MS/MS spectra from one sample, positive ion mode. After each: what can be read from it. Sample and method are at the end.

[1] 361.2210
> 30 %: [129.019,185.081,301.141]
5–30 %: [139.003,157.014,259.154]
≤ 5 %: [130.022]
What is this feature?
[M+H]+ of C18H32O7, probably Tributyl citrate, CCCCOC(=O)CC(O)(CC(=O)OCCCC)C(=O)OCCCC. Likely class: Carboxylic acids and derivatives. Observed at 796 s.
Fragment ions: 129.019: C5H5O4+; 157.014: C6H5O5+; 185.081: C9H13O4+ (C9H20O3 lost); 259.154: C13H23O5+ (C5H10O2 lost)
Structure candidates for C18H32O7 [M+H]+, most likely first: Tributyl citrate, CCCCOC(=O)CC(O)(CC(=O)OCCCC)C(=O)OCCCC: 0.86; tris(2-methylpropyl) 2-hydroxypropane-1,2,3-tricarboxylate, CC(C)COC(=O)CC(O)(CC(=O)OCC(C)C)C(=O)OCC(C)C: 0.04; not listed: 0.10

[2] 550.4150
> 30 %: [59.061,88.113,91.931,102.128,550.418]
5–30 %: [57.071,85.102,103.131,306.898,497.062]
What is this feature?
Fragments with one fitting formula: 102.128 C6H16N+, 88.113 C5H14N+, 85.102 C6H13+, 59.061 C2H7N2+, 57.071 C4H9+. Observed at 746 s.

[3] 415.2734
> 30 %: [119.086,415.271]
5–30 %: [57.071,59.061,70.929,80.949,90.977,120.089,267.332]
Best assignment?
Fragments with one fitting formula: 119.086 C9H11+, 59.061 C2H7N2+, 57.071 C4H9+. Observed at 653 s.

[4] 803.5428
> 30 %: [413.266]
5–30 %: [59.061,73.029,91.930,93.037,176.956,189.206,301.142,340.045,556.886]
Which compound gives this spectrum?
Tentative composition C48H76NaO8+. Observed at 1074 s.
Fragment ions: 73.029: C3H5O2+

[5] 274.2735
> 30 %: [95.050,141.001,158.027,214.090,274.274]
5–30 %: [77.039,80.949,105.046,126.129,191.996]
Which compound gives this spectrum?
The ion is C16H36NO2+. Some main peaks are unassigned, so the spectrum may be mixed. Observed at 813 s.

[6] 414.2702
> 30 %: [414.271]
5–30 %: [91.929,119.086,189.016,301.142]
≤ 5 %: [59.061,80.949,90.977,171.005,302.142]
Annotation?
Tentative composition C18H40NO9+. The call may need more than this one scan. Observed at 705 s.

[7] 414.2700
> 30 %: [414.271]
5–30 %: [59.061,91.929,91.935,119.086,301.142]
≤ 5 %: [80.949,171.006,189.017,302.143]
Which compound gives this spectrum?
[M+Na]+ of C24H38O4; a weak lead is Diisooctyl phthalate, CC(C)CCCCCOC(=O)c1ccccc1C(=O)OCCCCCC(C)C or something close to it. Likely class: Benzene and substituted derivatives. What was isolated is the M+1 isotope of that ion. Observed at 563 s.

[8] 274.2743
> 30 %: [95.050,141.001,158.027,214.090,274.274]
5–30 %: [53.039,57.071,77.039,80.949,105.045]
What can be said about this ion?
The ion is C16H36NO2+. Some main peaks are unassigned, so the spectrum may be mixed. Observed at 909 s.

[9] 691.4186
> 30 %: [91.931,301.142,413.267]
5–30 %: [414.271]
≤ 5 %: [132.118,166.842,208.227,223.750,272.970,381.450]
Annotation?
Tentative composition C40H60NaO8+. A better scan would help confirm this. Observed at 914 s.
Structure candidates for C40H60O8 [M+Na]+, most likely first: CCC(C)C(=O)c1c(O)c(CC=C(C)C)c(O)c(C(CCCCC(C)C)c2c(O)c(CC=C(C)C)c(O)c(C(O)C(C)CC)c2O)c1O (in silico): 0.11; not listed: 0.89

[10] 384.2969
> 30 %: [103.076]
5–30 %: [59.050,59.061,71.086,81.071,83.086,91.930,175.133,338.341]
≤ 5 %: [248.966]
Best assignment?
Tentative formulas, best first: C19H38N5O3+, score 0.15. Fragments with one fitting formula: 83.086 C6H11+, 81.071 C6H9+, 71.086 C5H11+, 59.061 C2H7N2+, 59.050 C3H7O+. Observed at 272 s.

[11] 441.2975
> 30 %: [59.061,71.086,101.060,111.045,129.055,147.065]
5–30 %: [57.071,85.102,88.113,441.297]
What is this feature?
Tentative formulas, best first: C23H41N2O6+, score 0.11. Fragments with one fitting formula: 88.113 C5H14N+, 85.102 C6H13+, 71.086 C5H11+, 59.061 C2H7N2+, 57.071 C4H9+. Observed at 846 s.

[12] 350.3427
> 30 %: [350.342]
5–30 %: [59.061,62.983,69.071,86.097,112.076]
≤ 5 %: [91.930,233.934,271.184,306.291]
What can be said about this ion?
C23H44NO+; most likely C23H43NO as [M+H]+. No structure assigned. Likely class: Piperidines. Observed at 886 s.
Fragment ions: 69.071: C5H9+; 86.097: C5H12N+; 112.076: C6H10NO+; 350.342: C23H44NO+ (precursor)

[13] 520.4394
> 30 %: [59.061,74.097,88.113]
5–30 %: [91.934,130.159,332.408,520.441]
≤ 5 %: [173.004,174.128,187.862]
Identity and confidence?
Fragments with one fitting formula: 130.159 C8H20N+, 88.113 C5H14N+, 74.097 C4H12N+, 59.061 C2H7N2+. Observed at 901 s.

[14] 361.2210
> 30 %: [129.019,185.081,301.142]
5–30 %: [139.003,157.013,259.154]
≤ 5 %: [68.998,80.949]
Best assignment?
[M+H]+ of C18H32O7, probably Tributyl citrate, CCCCOC(=O)CC(O)(CC(=O)OCCCC)C(=O)OCCCC. Observed at 1001 s.
Fragment ions: 68.998: C3HO2+; 129.019: C5H5O4+; 157.013: C6H5O5+; 185.081: C9H13O4+ (C9H20O3 lost); 259.154: C13H23O5+ (C5H10O2 lost)
Structure candidates for C18H32O7 [M+H]+, most likely first: Tributyl citrate, CCCCOC(=O)CC(O)(CC(=O)OCCCC)C(=O)OCCCC: 0.86; tris(2-methylpropyl) 2-hydroxypropane-1,2,3-tricarboxylate, CC(C)COC(=O)CC(O)(CC(=O)OCC(C)C)C(=O)OCC(C)C: 0.04; not listed: 0.10

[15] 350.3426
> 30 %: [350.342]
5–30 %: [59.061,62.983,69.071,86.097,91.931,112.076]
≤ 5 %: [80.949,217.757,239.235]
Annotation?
C23H44NO+; most likely C23H43NO as [M+H]+. No structure assigned. Likely class: Piperidines. Observed at 825 s.
Fragment ions: 69.071: C5H9+; 86.097: C5H12N+; 112.076: C6H10NO+; 239.235: C16H31O+ (C7H13N lost); 350.342: C23H44NO+ (precursor)

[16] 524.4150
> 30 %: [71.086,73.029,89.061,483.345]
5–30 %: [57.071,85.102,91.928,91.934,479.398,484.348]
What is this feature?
Tentative composition C27H58NO8+. The call may need more than this one scan. Observed at 752 s.
Fragment ions: 57.071: C4H9+; 71.086: C5H11+; 73.029: C3H5O2+; 85.102: C6H13+; 479.398: C26H55O7+ (CH3NO lost)

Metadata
Source: Homo sapiens
MS platform: Q-Exactive
Preparation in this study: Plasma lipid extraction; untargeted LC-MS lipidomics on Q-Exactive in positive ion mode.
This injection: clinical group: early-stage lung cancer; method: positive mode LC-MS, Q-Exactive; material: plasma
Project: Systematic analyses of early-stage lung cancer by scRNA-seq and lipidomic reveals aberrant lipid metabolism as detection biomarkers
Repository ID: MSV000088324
